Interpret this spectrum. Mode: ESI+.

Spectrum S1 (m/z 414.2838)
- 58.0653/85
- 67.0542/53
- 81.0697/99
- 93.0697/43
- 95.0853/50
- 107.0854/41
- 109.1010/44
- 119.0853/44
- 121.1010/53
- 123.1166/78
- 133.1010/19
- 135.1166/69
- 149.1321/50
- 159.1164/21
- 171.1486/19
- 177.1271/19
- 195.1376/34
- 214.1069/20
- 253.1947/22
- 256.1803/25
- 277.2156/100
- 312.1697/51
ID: Tentative composition C22H40NO6+. RT = 6.6 min.
Annotated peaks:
58.0653: C3H8N+
67.0542: C5H7+
81.0697: C6H9+
93.0697: C7H9+
95.0853: C7H11+
107.0854: C8H11+
109.1010: C8H13+
119.0853: C9H11+
123.1166: C9H15+
133.1010: C10H13+
135.1166: C10H15+
149.1321: C11H17+
159.1164: C12H15+
177.1271: C12H17O+
195.1376: C12H19O2+
214.1069: C10H16NO4+
253.1947: C19H25+
277.2156: C18H29O2+

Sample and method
Species: Alternaria
Instrument: Q Exactive
Preparation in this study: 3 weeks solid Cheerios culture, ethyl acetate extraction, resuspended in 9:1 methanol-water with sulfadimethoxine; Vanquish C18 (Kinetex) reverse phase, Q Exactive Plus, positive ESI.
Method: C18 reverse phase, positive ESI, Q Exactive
Time: 3 weeks
Material: fungal culture extract
Extract: ethyl acetate
Dataset: Chemical and Genetic Fungal Diversity
Accession: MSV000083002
